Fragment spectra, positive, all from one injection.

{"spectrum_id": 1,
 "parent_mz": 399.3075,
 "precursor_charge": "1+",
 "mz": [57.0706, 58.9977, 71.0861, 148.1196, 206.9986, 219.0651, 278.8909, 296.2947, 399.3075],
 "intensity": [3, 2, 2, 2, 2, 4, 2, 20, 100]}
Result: Ion formula C21H44NaO5+; adduct and structure open. This ion alone may not settle the call. RT = 40.1 min

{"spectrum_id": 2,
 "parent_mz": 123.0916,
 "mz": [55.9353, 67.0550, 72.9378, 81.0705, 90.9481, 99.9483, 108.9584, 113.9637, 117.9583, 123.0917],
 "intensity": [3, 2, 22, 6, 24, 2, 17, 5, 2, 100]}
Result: Likely inorganic or metal-containing ion. A better scan would help confirm this. RT = 40.0 min

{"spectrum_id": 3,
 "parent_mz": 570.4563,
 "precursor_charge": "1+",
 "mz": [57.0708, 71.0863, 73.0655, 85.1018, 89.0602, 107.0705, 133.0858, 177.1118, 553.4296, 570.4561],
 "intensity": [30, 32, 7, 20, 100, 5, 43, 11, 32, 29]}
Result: Tentatively CCCCCCCCCCCCCOCCOCCOCCOCCOCCOCCOCCOCCO or a related isomer (C29H60O9, [M+NH4]+). RT = 40.5 min.
Chance of each structure for C29H60O9 [M+NH4]+: CCCCCCCCCCCCCOCCOCCOCCOCCOCCOCCOCCOCCO: 0.53 | CC(C)CCCCCCCCCCOCCOCCOCCOCCOCCOCCOCCOCCO: 0.05 | CCCCCCCCCCCC(C)OCCOCCOCCOCCOCCOCCOCCOCCO: 0.04 | not listed: 0.38
Assigned peaks: 570.4561 precursor | 177.1118 C8H17O4+ | 133.0858 C6H13O3+ | 107.0705 C4H11O3+ | 89.0602 C4H9O2+ | 85.1018 C6H13+ | 73.0655 C4H9O+ | 71.0863 C5H11+ | 57.0708 C4H9+

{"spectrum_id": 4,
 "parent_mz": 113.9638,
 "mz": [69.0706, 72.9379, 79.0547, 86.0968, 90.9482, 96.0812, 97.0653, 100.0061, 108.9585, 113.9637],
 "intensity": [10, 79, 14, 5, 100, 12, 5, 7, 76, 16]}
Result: Reads as iron adduct ion (FeC2H4NO+). RT = 40.5 min

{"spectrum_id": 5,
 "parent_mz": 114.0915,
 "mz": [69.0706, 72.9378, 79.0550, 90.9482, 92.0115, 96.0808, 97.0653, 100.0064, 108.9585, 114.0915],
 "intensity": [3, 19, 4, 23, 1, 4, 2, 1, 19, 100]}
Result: Tentative composition C6H12NO+. RT = 39.5 min

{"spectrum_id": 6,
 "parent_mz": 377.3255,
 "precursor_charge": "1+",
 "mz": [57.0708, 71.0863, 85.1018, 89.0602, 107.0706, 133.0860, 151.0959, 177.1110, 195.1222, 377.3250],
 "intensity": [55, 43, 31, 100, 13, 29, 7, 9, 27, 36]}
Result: Tentatively 2-[2-[2-(2-tridecoxyethoxy)ethoxy]ethoxy]ethanol, CCCCCCCCCCCCCOCCOCCOCCOCCO or a related isomer (C21H44O5, [M+H]+). Likely class: Organooxygen compounds. RT = 40.3 min.
Chance of each structure for C21H44O5 [M+H]+: 2-[2-[2-(2-tridecoxyethoxy)ethoxy]ethoxy]ethanol, CCCCCCCCCCCCCOCCOCCOCCOCCO: 0.58 | not listed: 0.42
Assigned peaks: 377.3250 precursor | 151.0959 C6H15O4+ | 107.0706 C4H11O3+ | 85.1018 C6H13+ | 71.0863 C5H11+ | 57.0708 C4H9+

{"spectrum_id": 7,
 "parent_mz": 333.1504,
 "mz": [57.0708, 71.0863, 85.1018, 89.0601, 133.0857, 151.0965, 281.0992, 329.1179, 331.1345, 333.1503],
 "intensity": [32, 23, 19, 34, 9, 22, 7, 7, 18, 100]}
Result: By mass alone: 89.0601 C4H9O2+, 85.1018 C6H13+. Possible markers: 89.0601 (polyethylene glycol unit). RT = 39.5 min

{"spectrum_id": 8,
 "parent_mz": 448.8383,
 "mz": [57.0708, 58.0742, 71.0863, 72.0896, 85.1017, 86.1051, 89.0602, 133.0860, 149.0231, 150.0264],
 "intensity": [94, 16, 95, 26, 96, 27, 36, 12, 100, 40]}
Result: By mass alone: 133.0860 C6H13O3+, 89.0602 C4H9O2+, 85.1017 C6H13+. Possible markers: 89.0602 (polyethylene glycol unit). RT = 39.4 min

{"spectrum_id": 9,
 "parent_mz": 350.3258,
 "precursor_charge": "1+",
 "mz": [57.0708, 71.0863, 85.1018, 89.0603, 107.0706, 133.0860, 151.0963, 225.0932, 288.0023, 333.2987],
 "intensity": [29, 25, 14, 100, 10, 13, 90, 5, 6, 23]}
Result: Tentatively 2-[2-(2-tridecoxyethoxy)ethoxy]ethanol, CCCCCCCCCCCCCOCCOCCOCCO or a related isomer (C19H40O4, [M+NH4]+). Likely class: Organooxygen compounds. RT = 40.6 min.
Chance of each structure for C19H40O4 [M+NH4]+: 2-[2-(2-tridecoxyethoxy)ethoxy]ethanol, CCCCCCCCCCCCCOCCOCCOCCO: 0.58 | 2-[2-[2-(11-methyldodecoxy)ethoxy]ethoxy]ethanol, CC(C)CCCCCCCCCCOCCOCCOCCO: 0.07 | not listed: 0.35
Assigned peaks: 151.0963 C6H15O4+ (loss of C13H29N) | 107.0706 C4H11O3+ | 85.1018 C6H13+ | 71.0863 C5H11+ | 57.0708 C4H9+

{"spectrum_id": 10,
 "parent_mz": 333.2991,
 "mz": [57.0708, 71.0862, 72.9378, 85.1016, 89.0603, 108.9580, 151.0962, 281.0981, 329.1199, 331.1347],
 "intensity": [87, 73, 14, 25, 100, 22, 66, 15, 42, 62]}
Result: Tentatively 2-[2-(2-tridecoxyethoxy)ethoxy]ethanol, CCCCCCCCCCCCCOCCOCCOCCO or a related isomer (C19H40O4, [M+H]+). RT = 39.6 min.
Chance of each structure for C19H40O4 [M+H]+: 2-[2-(2-tridecoxyethoxy)ethoxy]ethanol, CCCCCCCCCCCCCOCCOCCOCCO: 0.61 | not listed: 0.39
Assigned peaks: 151.0962 C6H15O4+ (loss of C13H26) | 85.1016 C6H13+ | 71.0862 C5H11+ | 57.0708 C4H9+

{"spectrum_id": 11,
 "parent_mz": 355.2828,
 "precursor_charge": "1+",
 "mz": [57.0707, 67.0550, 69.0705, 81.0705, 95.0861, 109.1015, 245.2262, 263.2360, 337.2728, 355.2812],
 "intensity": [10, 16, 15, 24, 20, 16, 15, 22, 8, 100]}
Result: Mass differences fit H2O to 337.2728. By mass alone: 109.1015 C8H13+, 95.0861 C7H11+, 81.0705 C6H9+, 69.0705 C5H9+. RT = 39.7 min

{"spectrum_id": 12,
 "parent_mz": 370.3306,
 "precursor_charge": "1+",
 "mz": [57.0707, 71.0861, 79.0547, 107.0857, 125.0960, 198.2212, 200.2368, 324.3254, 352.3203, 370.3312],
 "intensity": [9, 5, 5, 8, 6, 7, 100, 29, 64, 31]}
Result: C22H44NO3+; most likely C22H43NO3 as [M+H]+. No structure assigned. RT = 40.5 min.
Chance of each structure for C22H43NO3 [M+H]+: CCCCCCCCCCCCCNC(=O)CCCCCCCC(=O)O (in silico): 0.10 | CC(C)CCCCCCCCCCNC(=O)CCCCCCCC(=O)O (in silico): 0.03 | not listed: 0.87
Assigned peaks: 370.3312 precursor | 200.2368 C13H30N+ (loss of C9H14O3) | 198.2212 C13H28N+ (loss of C9H16O3) | 125.0960 C8H13O+ | 107.0857 C8H11+ | 79.0547 C6H7+ | 71.0861 C5H11+ | 57.0707 C4H9+

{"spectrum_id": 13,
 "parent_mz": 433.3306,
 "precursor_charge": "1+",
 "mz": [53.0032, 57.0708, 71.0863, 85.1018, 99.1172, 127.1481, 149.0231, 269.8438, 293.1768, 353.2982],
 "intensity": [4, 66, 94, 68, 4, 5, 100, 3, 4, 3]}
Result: C27H45O4+; most likely C27H44O4 as [M+H]+. No structure assigned. RT = 40.3 min.
Chance of each structure for C27H44O4 [M+H]+: CC(C)CCCCCCCOC(=O)c1ccccc1C(=O)OCCCCCCC(C)C: 0.14 | 2-O-decyl 1-O-nonyl benzene-1,2-dicarboxylate, CCCCCCCCCCOC(=O)c1ccccc1C(=O)OCCCCCCCCC: 0.09 | not listed: 0.77
Assigned peaks: 149.0231 C8H5O3+ | 127.1481 C9H19+ | 85.1018 C6H13+ | 71.0863 C5H11+ | 57.0708 C4H9+

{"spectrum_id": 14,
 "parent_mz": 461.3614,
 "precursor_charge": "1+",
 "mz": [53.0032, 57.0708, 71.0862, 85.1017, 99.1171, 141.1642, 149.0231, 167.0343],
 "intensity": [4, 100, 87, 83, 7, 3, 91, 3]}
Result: Tentatively CC(C)CCCCCCCCOC(=O)c1ccccc1C(=O)OCCCCCCCC(C)C or a related isomer (C29H48O4, [M+H]+). RT = 40.4 min.
Chance of each structure for C29H48O4 [M+H]+: CC(C)CCCCCCCCOC(=O)c1ccccc1C(=O)OCCCCCCCC(C)C: 0.16 | 1-O-decyl 2-O-undecyl benzene-1,2-dicarboxylate, CCCCCCCCCCCOC(=O)c1ccccc1C(=O)OCCCCCCCCCC: 0.08 | CC(C)CCCCCCCCCCOC(=O)c1ccccc1C(=O)OCCCCCC(C)C: 0.05 | 1-O-decyl 2-O-(9-methyldecyl) benzene-1,2-dicarboxylate, CCCCCCCCCCOC(=O)c1ccccc1C(=O)OCCCCCCCCC(C)C: 0.04 | 2-O-(8-methylnonyl) 1-O-undecyl benzene-1,2-dicarboxylate, CCCCCCCCCCCOC(=O)c1ccccc1C(=O)OCCCCCCCC(C)C: 0.03 | not listed: 0.64
Assigned peaks: 149.0231 C8H5O3+ | 99.1171 C7H15+ | 85.1017 C6H13+ | 71.0862 C5H11+ | 57.0708 C4H9+ | 53.0032 C3HO+

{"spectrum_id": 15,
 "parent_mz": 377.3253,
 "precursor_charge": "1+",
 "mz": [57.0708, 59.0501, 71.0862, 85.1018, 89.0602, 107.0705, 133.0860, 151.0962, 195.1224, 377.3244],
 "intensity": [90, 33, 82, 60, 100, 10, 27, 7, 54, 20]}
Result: Tentatively 2-[2-[2-(2-tridecoxyethoxy)ethoxy]ethoxy]ethanol, CCCCCCCCCCCCCOCCOCCOCCOCCO or a related isomer (C21H44O5, [M+H]+). Likely class: Organooxygen compounds. RT = 40.6 min.
Chance of each structure for C21H44O5 [M+H]+: 2-[2-[2-(2-tridecoxyethoxy)ethoxy]ethoxy]ethanol, CCCCCCCCCCCCCOCCOCCOCCOCCO: 0.57 | not listed: 0.43
Assigned peaks: 377.3244 precursor | 195.1224 C8H19O5+ (loss of C13H26) | 151.0962 C6H15O4+ | 107.0705 C4H11O3+ | 85.1018 C6H13+ | 71.0862 C5H11+ | 59.0501 C3H7O+ | 57.0708 C4H9+

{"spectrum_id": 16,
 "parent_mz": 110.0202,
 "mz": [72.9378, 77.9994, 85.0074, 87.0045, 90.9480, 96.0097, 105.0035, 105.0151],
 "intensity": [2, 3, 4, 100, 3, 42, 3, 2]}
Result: Reads as magnesium adduct ion (MgC2H4N3O+). RT = 39.8 min

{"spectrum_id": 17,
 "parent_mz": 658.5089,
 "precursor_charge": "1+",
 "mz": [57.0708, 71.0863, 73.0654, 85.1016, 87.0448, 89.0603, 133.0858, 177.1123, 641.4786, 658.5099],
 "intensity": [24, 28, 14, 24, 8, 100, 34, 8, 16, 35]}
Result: Tentatively C13-Alcohol-10-ethoxylate, CCCCCCCCCCCCCOCCOCCOCCOCCOCCOCCOCCOCCOCCOCCO or a related isomer (C33H68O11, [M+NH4]+). Likely class: Organooxygen compounds. RT = 40.1 min.
Chance of each structure for C33H68O11 [M+NH4]+: C13-Alcohol-10-ethoxylate, CCCCCCCCCCCCCOCCOCCOCCOCCOCCOCCOCCOCCOCCOCCO: 0.38 | CC(C)CCCCCCCCCCOCCOCCOCCOCCOCCOCCOCCOCCOCCOCCO: 0.04 | not listed: 0.58
Assigned peaks: 658.5099 precursor | 177.1123 C8H17O4+ | 133.0858 C6H13O3+ | 89.0603 C4H9O2+ | 87.0448 C4H7O2+ | 85.1016 C6H13+ | 73.0654 C4H9O+ | 71.0863 C5H11+ | 57.0708 C4H9+

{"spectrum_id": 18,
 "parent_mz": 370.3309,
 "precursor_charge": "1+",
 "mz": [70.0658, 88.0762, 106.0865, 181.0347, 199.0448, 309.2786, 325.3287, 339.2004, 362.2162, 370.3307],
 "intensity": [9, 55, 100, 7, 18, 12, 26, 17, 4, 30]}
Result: Likely the lipid FA 18:1 amide of diethanolamine (C22H43NO3, [M+H]+). RT = 39.7 min.
Assigned peaks: 370.3307 precursor | 106.0865 C4H12NO2+ | 88.0762 C4H10NO+ | 70.0658 C4H8N+

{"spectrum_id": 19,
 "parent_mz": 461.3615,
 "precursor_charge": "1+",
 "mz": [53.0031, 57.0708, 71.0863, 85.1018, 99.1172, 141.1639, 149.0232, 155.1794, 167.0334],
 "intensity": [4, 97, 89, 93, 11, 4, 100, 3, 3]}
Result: Tentatively CC(C)CCCCCCCCOC(=O)c1ccccc1C(=O)OCCCCCCCC(C)C or a related isomer (C29H48O4, [M+H]+). RT = 40.0 min.
Chance of each structure for C29H48O4 [M+H]+: CC(C)CCCCCCCCOC(=O)c1ccccc1C(=O)OCCCCCCCC(C)C: 0.16 | 1-O-decyl 2-O-undecyl benzene-1,2-dicarboxylate, CCCCCCCCCCCOC(=O)c1ccccc1C(=O)OCCCCCCCCCC: 0.08 | CC(C)CCCCCCCCCCOC(=O)c1ccccc1C(=O)OCCCCCC(C)C: 0.05 | 1-O-decyl 2-O-(9-methyldecyl) benzene-1,2-dicarboxylate, CCCCCCCCCCOC(=O)c1ccccc1C(=O)OCCCCCCCCC(C)C: 0.04 | 2-O-(8-methylnonyl) 1-O-undecyl benzene-1,2-dicarboxylate, CCCCCCCCCCCOC(=O)c1ccccc1C(=O)OCCCCCCCC(C)C: 0.03 | not listed: 0.64
Assigned peaks: 149.0232 C8H5O3+ | 99.1172 C7H15+ | 85.1018 C6H13+ | 71.0863 C5H11+ | 57.0708 C4H9+

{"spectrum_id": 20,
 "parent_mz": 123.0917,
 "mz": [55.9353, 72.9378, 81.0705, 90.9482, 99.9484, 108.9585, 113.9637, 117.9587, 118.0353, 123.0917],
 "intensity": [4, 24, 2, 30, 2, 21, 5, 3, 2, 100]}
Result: Likely inorganic or metal-containing ion. A better scan would help confirm this. RT = 39.4 min

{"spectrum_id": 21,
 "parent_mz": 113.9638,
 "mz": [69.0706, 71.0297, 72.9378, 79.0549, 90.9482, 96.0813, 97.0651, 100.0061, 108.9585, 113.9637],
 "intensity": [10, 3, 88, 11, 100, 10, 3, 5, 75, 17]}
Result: Reads as iron adduct ion (FeC2H4NO+). RT = 39.4 min

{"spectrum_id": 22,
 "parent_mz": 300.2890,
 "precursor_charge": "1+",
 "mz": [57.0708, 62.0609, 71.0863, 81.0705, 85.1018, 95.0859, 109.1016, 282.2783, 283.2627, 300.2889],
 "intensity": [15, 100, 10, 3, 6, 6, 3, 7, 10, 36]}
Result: [M+H]+ of C18H37NO2; probably Palmitoylethanolamide, CCCCCCCCCCCCCCCC(=O)NCCO or a near isomer. RT = 39.7 min.
Chance of each structure for C18H37NO2 [M+H]+: Palmitoylethanolamide, CCCCCCCCCCCCCCCC(=O)NCCO: 0.88 | not listed: 0.12
Assigned peaks: 300.2889 precursor | 95.0859 C7H11+ | 85.1018 C6H13+ | 71.0863 C5H11+ | 62.0609 C2H8NO+ | 57.0708 C4H9+

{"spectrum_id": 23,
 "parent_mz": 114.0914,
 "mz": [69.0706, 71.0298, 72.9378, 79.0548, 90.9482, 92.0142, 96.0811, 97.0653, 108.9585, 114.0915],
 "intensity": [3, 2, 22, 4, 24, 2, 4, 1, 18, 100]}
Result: Tentative composition C6H12NO+. RT = 40.3 min

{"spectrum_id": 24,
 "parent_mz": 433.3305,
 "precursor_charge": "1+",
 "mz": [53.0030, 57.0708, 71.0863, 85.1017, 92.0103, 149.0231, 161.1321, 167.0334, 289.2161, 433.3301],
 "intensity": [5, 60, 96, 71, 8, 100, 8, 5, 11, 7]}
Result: C27H45O4+; most likely C27H44O4 as [M+H]+. No structure assigned. RT = 39.5 min.
Chance of each structure for C27H44O4 [M+H]+: CC(C)CCCCCCCOC(=O)c1ccccc1C(=O)OCCCCCCC(C)C: 0.14 | 2-O-decyl 1-O-nonyl benzene-1,2-dicarboxylate, CCCCCCCCCCOC(=O)c1ccccc1C(=O)OCCCCCCCCC: 0.09 | not listed: 0.77
Assigned peaks: 433.3301 precursor | 289.2161 C19H29O2+ (loss of C8H16O2) | 167.0334 C8H7O4+ | 161.1321 C12H17+ | 149.0231 C8H5O3+ | 85.1017 C6H13+ | 71.0863 C5H11+ | 57.0708 C4H9+ | 53.0030 C3HO+

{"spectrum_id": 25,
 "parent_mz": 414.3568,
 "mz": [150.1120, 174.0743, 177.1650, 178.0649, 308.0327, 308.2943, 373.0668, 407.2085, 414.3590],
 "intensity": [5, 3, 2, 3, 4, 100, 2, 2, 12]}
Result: Ion formula C24H48NO4+; adduct and structure open. RT = 40.2 min

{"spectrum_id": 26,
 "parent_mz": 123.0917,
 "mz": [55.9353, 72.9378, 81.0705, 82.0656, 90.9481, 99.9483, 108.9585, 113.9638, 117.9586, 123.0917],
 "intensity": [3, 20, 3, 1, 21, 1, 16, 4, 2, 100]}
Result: Tentative composition C7H11N2+. The call may need more than this one scan. RT = 40.3 min

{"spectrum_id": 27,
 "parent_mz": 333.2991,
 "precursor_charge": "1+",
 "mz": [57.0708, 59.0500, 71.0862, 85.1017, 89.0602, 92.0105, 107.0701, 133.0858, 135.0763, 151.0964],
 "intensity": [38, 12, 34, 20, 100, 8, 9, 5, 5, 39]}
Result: Tentatively 2-[2-(2-tridecoxyethoxy)ethoxy]ethanol, CCCCCCCCCCCCCOCCOCCOCCO or a related isomer (C19H40O4, [M+H]+). Likely class: Organooxygen compounds. RT = 40.6 min.
Chance of each structure for C19H40O4 [M+H]+: 2-[2-(2-tridecoxyethoxy)ethoxy]ethanol, CCCCCCCCCCCCCOCCOCCOCCO: 0.64 | 2-[2-[2-(11-methyldodecoxy)ethoxy]ethoxy]ethanol, CC(C)CCCCCCCCCCOCCOCCOCCO: 0.04 | not listed: 0.32
Assigned peaks: 151.0964 C6H15O4+ (loss of C13H26) | 107.0701 C4H11O3+ | 85.1017 C6H13+ | 71.0862 C5H11+ | 59.0500 C3H7O+ | 57.0708 C4H9+

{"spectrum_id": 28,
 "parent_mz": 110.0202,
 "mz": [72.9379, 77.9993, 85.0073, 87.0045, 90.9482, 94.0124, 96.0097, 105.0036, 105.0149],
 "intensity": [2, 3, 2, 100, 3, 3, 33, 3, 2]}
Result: Reads as magnesium adduct ion (MgC2H4N3O+). RT = 40.3 min

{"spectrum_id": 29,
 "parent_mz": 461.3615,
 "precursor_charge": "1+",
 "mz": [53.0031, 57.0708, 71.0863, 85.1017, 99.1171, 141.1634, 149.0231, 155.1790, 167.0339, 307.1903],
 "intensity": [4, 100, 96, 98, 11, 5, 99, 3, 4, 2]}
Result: Tentatively CC(C)CCCCCCCCOC(=O)c1ccccc1C(=O)OCCCCCCCC(C)C or a related isomer (C29H48O4, [M+H]+). Likely class: Benzene and substituted derivatives. RT = 39.7 min.
Chance of each structure for C29H48O4 [M+H]+: CC(C)CCCCCCCCOC(=O)c1ccccc1C(=O)OCCCCCCCC(C)C: 0.16 | 1-O-decyl 2-O-undecyl benzene-1,2-dicarboxylate, CCCCCCCCCCCOC(=O)c1ccccc1C(=O)OCCCCCCCCCC: 0.08 | CC(C)CCCCCCCCCCOC(=O)c1ccccc1C(=O)OCCCCCC(C)C: 0.05 | 1-O-decyl 2-O-(9-methyldecyl) benzene-1,2-dicarboxylate, CCCCCCCCCCOC(=O)c1ccccc1C(=O)OCCCCCCCCC(C)C: 0.04 | 2-O-(8-methylnonyl) 1-O-undecyl benzene-1,2-dicarboxylate, CCCCCCCCCCCOC(=O)c1ccccc1C(=O)OCCCCCCCC(C)C: 0.03 | not listed: 0.64
Assigned peaks: 149.0231 C8H5O3+ | 141.1634 C10H21+ | 99.1171 C7H15+ | 85.1017 C6H13+ | 71.0863 C5H11+ | 57.0708 C4H9+ | 53.0031 C3HO+

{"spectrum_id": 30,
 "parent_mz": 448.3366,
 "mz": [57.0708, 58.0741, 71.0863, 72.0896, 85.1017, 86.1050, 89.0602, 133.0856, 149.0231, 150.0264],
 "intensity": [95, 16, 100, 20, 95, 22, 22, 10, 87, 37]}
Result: By mass alone: 89.0602 C4H9O2+, 85.1017 C6H13+. Possible markers: 89.0602 (polyethylene glycol unit). RT = 39.4 min

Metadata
Instrument: Q Exactive
Run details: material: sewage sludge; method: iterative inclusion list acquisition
Dataset: Sewage Sludge samples from March-June 2020
Keywords: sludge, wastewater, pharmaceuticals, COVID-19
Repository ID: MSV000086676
